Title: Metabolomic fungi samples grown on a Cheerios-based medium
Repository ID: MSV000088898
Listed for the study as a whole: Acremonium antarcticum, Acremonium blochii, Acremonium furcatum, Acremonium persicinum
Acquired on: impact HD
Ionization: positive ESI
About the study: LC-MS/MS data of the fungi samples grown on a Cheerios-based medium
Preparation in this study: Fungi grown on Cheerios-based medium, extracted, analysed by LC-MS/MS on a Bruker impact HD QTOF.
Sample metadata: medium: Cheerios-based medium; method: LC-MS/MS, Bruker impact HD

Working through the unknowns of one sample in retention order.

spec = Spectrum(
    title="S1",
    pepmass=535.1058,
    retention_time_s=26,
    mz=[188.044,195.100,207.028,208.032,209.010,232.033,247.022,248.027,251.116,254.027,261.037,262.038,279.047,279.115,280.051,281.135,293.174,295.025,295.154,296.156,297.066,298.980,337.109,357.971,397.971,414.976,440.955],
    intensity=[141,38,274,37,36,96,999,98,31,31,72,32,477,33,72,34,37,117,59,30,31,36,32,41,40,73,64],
    label=["C9H9NaO3+•","","C10H7O5+","","","","C10H8NaO6+","","","","C11H10NaO6+","","C11H12NaO7+","","","","","","","","","","","","","",""]
)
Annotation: Ion formula probably C22H24NaO14+. Confidence 0.72.

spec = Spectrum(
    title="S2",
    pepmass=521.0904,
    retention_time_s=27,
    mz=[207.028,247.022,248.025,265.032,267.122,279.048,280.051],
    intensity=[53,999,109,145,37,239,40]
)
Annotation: No annotation.

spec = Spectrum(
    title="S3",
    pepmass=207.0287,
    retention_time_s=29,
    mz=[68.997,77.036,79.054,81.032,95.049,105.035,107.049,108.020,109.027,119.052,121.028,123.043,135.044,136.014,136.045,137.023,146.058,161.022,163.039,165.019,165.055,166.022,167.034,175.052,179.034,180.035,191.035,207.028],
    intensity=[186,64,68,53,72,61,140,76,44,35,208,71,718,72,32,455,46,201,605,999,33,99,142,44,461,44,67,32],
    label=["C3HO2+","","","","","","C7H7O+ loss of C3O4","","C6H5O2+ loss of C4H2O3","","C7H5O2+ loss of C3H2O3","C7H7O2+ loss of C3O3","C8H7O2+ loss of C2O3","","","C7H5O3+ loss of C3H2O2","","","C9H7O3+ loss of CO2","","","","","","C9H7O4+ loss of CO","","","C10H7O5+ (precursor)"]
)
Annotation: Composition C10H7O5+; not identified further. Confidence 1.00.
Structure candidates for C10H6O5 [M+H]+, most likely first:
2,5,7-Trihydroxy-1,4-naphthoquinone, O=C1C(O)=CC(=O)c2c(O)cc(O)cc21 (0.15)
5,8-dihydroxynaphthalene-1,2,4-trione, O=C1CC(=O)c2c(O)ccc(O)c2C1=O (0.14)
4,6,8-trihydroxynaphthalene-1,2-dione, O=C1C=C(O)c2cc(O)cc(O)c2C1=O (0.09)
other (0.62)

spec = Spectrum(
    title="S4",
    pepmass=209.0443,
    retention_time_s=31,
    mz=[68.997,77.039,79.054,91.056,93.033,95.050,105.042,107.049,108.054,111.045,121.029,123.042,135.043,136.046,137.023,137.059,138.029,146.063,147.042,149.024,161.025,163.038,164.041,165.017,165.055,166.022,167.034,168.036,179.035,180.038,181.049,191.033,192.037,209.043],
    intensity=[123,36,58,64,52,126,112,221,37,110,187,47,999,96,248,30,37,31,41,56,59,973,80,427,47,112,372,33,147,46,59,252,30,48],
    label=["C3HO2+","","C6H7+","","C6H5O+","C6H7O+","","C7H7O+","","","","","C8H7O2+ loss of C2H2O3","","C7H5O3+ loss of C3H4O2","","","","","","","C9H7O3+ loss of CH2O2","","C8H5O4+ loss of C2H4O","","","C8H7O4+ loss of C2H2O","","","","C9H9O4+ loss of CO","C10H7O4+ loss of H2O","","C10H9O5+ (precursor)"]
)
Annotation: Likely formula C10H8O5 ([M+H]+, ion C10H9O5+). Confidence 0.88.

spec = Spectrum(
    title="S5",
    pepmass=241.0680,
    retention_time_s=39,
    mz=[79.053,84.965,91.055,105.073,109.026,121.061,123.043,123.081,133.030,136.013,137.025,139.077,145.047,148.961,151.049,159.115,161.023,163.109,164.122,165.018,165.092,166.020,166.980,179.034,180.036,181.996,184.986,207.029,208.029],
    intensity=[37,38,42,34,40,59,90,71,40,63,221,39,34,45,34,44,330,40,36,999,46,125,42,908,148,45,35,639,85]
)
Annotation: Ion formula probably C9H14NaO6+.

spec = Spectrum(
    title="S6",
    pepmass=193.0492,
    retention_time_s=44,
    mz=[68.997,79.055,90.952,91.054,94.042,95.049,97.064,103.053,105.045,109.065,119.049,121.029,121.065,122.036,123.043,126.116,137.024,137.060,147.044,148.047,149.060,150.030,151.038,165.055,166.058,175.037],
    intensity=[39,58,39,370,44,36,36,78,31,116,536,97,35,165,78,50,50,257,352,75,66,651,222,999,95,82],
    label=["","C6H7+","","C7H7+","","","","C8H7+ loss of C2H2O4","","C7H9O+ loss of C3O3","C8H7O+ loss of C2H2O3","C7H5O2+ loss of C3H4O2","","C7H6O2+•","","","","C8H9O2+ loss of C2O2","C9H7O2+ loss of CH2O2","","C9H9O2+ loss of CO2","C8H6O3+•","C8H7O3+ loss of C2H2O","C9H9O3+ loss of CO","",""]
)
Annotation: Likely formula C10H8O4 ([M+H]+, ion C10H9O4+). Confidence 0.72.

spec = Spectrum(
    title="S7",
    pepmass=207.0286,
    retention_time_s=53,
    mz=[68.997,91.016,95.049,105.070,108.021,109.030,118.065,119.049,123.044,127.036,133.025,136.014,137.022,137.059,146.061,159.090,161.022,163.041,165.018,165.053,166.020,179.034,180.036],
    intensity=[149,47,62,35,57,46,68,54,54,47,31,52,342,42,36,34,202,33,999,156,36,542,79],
    label=["C3HO2+","","","","","","","C8H7O+ loss of C2O4","C7H7O2+ loss of C3O3","","","","","","","","C9H5O3+ loss of CH2O2","","C8H5O4+ loss of C2H2O","","","C9H7O4+ loss of CO",""]
)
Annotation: Ion formula probably C10H7O5+. This spectrum alone may not be enough to confirm it. Confidence 0.78.
Structure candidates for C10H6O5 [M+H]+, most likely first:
2,5,7-Trihydroxy-1,4-naphthoquinone, O=C1C(O)=CC(=O)c2c(O)cc(O)cc21 (0.11)
5,8-dihydroxynaphthalene-1,2,4-trione, O=C1CC(=O)c2c(O)ccc(O)c2C1=O (0.10)
4,6,8-trihydroxynaphthalene-1,2-dione, O=C1C=C(O)c2cc(O)cc(O)c2C1=O (0.07)
other (0.72)

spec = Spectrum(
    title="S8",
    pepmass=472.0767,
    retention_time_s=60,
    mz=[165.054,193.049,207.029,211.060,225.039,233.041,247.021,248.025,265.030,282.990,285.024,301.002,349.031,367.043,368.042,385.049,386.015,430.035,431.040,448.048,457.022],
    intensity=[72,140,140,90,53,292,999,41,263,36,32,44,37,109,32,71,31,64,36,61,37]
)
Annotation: Unassigned.

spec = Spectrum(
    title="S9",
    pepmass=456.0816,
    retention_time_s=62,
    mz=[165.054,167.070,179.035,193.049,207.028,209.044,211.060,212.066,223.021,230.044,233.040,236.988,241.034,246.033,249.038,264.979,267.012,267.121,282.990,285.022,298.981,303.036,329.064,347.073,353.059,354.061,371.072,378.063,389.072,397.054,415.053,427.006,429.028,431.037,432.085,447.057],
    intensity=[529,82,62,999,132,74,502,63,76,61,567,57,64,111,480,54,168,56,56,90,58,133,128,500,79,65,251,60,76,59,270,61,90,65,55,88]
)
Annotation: Unassigned.

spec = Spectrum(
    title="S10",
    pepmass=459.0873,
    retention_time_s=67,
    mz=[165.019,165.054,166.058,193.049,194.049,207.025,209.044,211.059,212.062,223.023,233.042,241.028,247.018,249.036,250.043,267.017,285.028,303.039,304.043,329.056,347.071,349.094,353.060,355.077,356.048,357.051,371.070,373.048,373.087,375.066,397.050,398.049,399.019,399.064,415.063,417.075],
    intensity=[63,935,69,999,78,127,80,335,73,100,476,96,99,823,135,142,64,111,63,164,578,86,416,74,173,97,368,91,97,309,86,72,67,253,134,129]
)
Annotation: Mass differences fit C2H2O to 417.075, C2H4O2 to 399.064. Candidate ion formulas, none certain: C24H20NaO6S+ 0.10.

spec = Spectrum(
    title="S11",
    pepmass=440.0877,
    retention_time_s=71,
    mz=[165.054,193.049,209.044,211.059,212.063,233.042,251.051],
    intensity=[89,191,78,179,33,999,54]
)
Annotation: No annotation.

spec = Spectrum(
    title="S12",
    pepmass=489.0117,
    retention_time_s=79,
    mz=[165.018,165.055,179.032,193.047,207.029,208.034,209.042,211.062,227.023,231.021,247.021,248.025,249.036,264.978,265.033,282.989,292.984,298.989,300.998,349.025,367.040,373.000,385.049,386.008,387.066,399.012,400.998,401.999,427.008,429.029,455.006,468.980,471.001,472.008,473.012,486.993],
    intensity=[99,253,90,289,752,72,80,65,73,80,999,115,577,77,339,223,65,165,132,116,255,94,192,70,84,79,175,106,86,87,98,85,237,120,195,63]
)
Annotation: Likely metal adduct ion. Confidence 0.60.

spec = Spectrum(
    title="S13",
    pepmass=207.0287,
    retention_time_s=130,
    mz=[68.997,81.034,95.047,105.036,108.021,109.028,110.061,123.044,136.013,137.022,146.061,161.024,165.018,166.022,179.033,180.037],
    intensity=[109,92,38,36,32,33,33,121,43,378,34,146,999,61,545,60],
    label=["C3HO2+","","","","","","","C7H7O2+ loss of C3O3","","","","C9H5O3+ loss of CH2O2","C8H5O4+ loss of C2H2O","","C9H7O4+ loss of CO",""]
)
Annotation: Ion formula probably C10H7O5+. This spectrum alone may not be enough to confirm it. Confidence 0.81.
Structure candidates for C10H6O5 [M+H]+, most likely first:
2,5,7-Trihydroxy-1,4-naphthoquinone, O=C1C(O)=CC(=O)c2c(O)cc(O)cc21 (0.11)
5,8-dihydroxynaphthalene-1,2,4-trione, O=C1CC(=O)c2c(O)ccc(O)c2C1=O (0.10)
4,6,8-trihydroxynaphthalene-1,2-dione, O=C1C=C(O)c2cc(O)cc(O)c2C1=O (0.07)
other (0.72)

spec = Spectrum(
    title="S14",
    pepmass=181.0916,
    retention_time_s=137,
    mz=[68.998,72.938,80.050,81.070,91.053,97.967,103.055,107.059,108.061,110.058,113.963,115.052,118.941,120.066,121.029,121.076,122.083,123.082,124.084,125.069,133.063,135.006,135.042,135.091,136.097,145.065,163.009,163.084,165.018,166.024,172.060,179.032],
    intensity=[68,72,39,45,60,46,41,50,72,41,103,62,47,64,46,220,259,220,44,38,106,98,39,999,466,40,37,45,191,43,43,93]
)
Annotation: Unknown.

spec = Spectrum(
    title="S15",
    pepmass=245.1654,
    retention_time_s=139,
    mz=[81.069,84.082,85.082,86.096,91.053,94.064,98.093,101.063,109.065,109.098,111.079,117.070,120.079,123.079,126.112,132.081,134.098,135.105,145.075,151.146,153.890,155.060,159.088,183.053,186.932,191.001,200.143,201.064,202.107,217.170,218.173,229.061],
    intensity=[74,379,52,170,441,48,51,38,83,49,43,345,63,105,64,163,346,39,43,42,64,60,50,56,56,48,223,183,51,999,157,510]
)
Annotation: Mass differences fit CO to 217.170, CH3NO to 200.143. By mass alone: 132.081 C9H10N+, 109.065 C7H9O+, 86.096 C5H12N+. Commonly read as 86.096 (leucine or isoleucine immonium), though other structures fit.
